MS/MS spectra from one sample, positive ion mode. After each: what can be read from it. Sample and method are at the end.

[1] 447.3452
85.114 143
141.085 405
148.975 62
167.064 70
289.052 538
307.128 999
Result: Ion formula probably C28H47O4+. A better scan would help confirm this. Much of the strong signal is not assigned to this ion. RT = 2581 s

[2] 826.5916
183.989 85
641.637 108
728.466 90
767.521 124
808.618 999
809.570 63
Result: Ion formula probably C46H85NO9P+. A better scan would help confirm this. Much of the strong signal is not assigned to this ion. RT = 2600 s

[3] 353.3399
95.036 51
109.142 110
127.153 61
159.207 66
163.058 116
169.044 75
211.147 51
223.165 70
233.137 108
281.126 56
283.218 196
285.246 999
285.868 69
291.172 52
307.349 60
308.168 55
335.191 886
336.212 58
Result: The ion is C23H45O2+. A better scan would help confirm this. RT = 2572 s

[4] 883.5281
313.331 64
314.367 57
367.236 65
368.271 59
623.574 136 C43H75O2+
624.531 999
642.613 40
697.697 44
698.564 78
699.542 505 C40H75O9+
797.510 136
Result: Likely the lipid PI 38:6 (C47H79O13P, [M+H]+). A better scan would help confirm this. Estimated probability 0.85. RT = 2568 s

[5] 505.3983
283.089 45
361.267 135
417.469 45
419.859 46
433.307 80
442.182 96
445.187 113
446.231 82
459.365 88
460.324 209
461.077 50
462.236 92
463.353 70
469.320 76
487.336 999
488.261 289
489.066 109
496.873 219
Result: Ion formula probably C30H53N2O4+. A better scan would help confirm this. RT = 2559 s

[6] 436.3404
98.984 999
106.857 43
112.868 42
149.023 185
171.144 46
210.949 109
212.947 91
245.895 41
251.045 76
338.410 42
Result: Ion formula probably C26H46NO4+. Much of the strong signal is not assigned to this ion. RT = 2578 s

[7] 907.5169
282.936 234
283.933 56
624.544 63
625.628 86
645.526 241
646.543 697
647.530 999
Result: Likely the lipid PI 38:6 (C47H79O13P, [M+Na]+). What was isolated is the M+2 isotope of that ion. Estimated probability 0.71. RT = 2586 s

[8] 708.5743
262.184 544
528.510 999
530.546 126
546.510 377 C32H68NO5+
Result: Likely the lipid HexCer 36:2;O2 (C42H79NO8, [M+H-H2O]+). A better scan would help confirm this. Estimated probability 0.75. RT = 2611 s

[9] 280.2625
95.085 166 C7H11+
109.101 169 C8H13+
114.091 92 C6H12NO+
121.101 77 C9H13+
123.117 123 C9H15+
128.107 83 C7H14NO+
135.117 88 C10H15+
137.132 79 C10H17+
149.132 106 C11H17+
151.148 86 C11H19+
161.132 79
163.148 89 C12H19+
165.163 112 C12H21+
175.148 79
179.179 88 C13H23+
245.226 660 C18H29+
263.236 898 C18H31O+
280.263 999 C18H34NO+ precursor
Result: Likely the lipid FA 18:2 amide (C18H33NO, [M+H]+). Estimated probability 0.72. RT = 2588 s

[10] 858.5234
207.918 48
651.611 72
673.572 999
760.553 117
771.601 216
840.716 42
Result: The ion is C46H78NNaO10P+. A better scan would help confirm this. RT = 2544 s

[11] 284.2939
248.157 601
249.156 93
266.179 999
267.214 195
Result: Ion formula probably C18H38NO+. RT = 2603 s

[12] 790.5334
91.054 147 C7H7+
95.085 169 C7H11+
105.070 149 C8H9+
117.070 150 C9H9+
131.085 190 C10H11+
143.085 133 C11H11+
169.101 144 C13H13+
171.116 132 C13H15+
184.073 158 C5H15NO4P+
211.148 132 C16H19+
267.210 215 C20H27+
291.211 162 C22H27+
309.221 315 C22H29O+
341.304 746 C21H41O3+
352.261 137 C17H39NO4P+
365.247 469 C25H33O2+
649.518 999 C43H69O4+
790.541 198 C45H77NO8P+ precursor
Result: Ion formula probably C45H77NO8P+. Estimated probability 0.86. RT = 2621 s

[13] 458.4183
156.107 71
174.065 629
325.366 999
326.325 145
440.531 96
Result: The ion is C27H56NO4+. A better scan would help confirm this. RT = 2593 s

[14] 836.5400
651.545 999 C40H76O4P+
738.646 78
749.582 145
776.671 62
777.556 73
818.511 42
Result: Ion formula probably C46H79NO10P+. RT = 2545 s

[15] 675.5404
183.992 999 C7H5O4P+•
657.421 144
658.339 41
Result: Ion formula probably C37H76N2O6P+. Estimated probability 0.80. RT = 2590 s

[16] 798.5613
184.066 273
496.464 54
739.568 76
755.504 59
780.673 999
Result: Ion formula probably C44H81NO9P+. Much of the strong signal is not assigned to this ion. RT = 2543 s

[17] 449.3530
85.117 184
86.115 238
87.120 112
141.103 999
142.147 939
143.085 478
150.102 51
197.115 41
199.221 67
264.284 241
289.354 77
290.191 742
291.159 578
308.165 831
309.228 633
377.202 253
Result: By mass alone: 150.102 C8H12N3+, 143.085 C11H11+. RT = 2630 s

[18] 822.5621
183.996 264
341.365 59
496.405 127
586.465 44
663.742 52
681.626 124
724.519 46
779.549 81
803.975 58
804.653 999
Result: Ion formula probably C46H81NO9P+. A better scan would help confirm this. Much of the strong signal is not assigned to this ion. RT = 2607 s

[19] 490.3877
282.253 64
445.368 999 C29H49O3+
455.298 42
471.550 51
472.440 81
473.373 126
Result: Ion formula probably C30H52NO4+. Estimated probability 0.84. RT = 2553 s.
Chance of each structure for C30H48O4 [M+NH4]+: 0.10 Hederagenin, CC1(C)CCC2(C(=O)O)CCC3(C)C(=CCC4C5(C)CCC(O)C(C)(CO)C5CCC43C)C2C1 | 0.05 Maslinic acid, CC1(C)CCC2(C(=O)O)CCC3(C)C(=CCC4C5(C)CC(O)C(O)C(C)(C)C5CCC43C)C2C1 | 0.04 Corosolic acid, CC1CCC2(C(=O)O)CCC3(C)C(=CCC4C5(C)CC(O)C(O)C(C)(C)C5CCC43C)C2C1C | 0.81 none of these

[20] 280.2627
95.085 165 C7H11+
109.101 165 C8H13+
114.091 97 C6H12NO+
123.117 123 C9H15+
128.107 90 C7H14NO+
133.101 78 C10H13+
135.117 92 C10H15+
142.122 77 C8H16NO+
147.117 81 C11H15+
149.132 106 C11H17+
151.148 91 C11H19+
161.132 86
163.148 87 C12H19+
165.163 98 C12H21+
179.179 83 C13H23+
245.226 667 C18H29+
263.237 905 C18H31O+
280.263 999 C18H34NO+ precursor
Result: Tentatively the lipid FA 18:2 amide (C18H33NO, [M+H]+). Estimated probability 0.69. RT = 2527 s

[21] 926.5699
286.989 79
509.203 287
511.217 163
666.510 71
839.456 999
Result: Ion formula probably C49H85NO13P+. This ion alone may not settle the call. RT = 2534 s

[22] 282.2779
95.085 100 C7H11+
97.101 156 C7H13+
100.076 70 C5H10NO+
109.101 89 C8H13+
111.080 57 C7H11O+
111.117 113 C8H15+
114.091 124 C6H12NO+
121.101 83 C9H13+
123.117 56 C9H15+
125.096 59 C8H13O+
128.107 102 C7H14NO+
135.117 136 C10H15+
142.122 67 C8H16NO+
149.132 115 C11H17+
163.148 77
247.241 377 C18H31+
265.252 332 C18H33O+
282.279 999 C18H36NO+ precursor
Result: Tentatively the lipid FA 18:1 amide (C18H35NO, [M+H]+). Estimated probability 0.53. RT = 2587 s

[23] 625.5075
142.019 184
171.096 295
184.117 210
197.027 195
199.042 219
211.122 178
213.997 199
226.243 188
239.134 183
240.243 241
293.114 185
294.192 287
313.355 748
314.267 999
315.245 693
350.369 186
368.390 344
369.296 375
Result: Ion formula probably C41H67O4+. What was isolated is the M+2 isotope of that ion. RT = 2578 s

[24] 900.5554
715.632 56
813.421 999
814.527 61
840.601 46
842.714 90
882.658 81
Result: Ion formula probably C47H83NO13P+. This ion alone may not settle the call. Much of the strong signal is not assigned to this ion. RT = 2566 s

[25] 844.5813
623.560 83 C39H75O5+
624.527 56
659.735 366
672.513 102 C41H71NO4P+
732.558 44
781.849 60
785.533 999 C46H76NO7P+•
788.579 307
801.620 65
826.506 201
Result: Ion formula probably C49H83NO8P+. RT = 2627 s

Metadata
Sample origin: Mus musculus
MS platform: LTQ Orbitrap Velos
Strain: C57BL/6J
Time: 2 days
Treatment: wild-type West Nile virus
Method: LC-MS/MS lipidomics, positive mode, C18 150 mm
Extract: MPLEx chloroform/methanol, lipid phase
Material: brain cortex
Study: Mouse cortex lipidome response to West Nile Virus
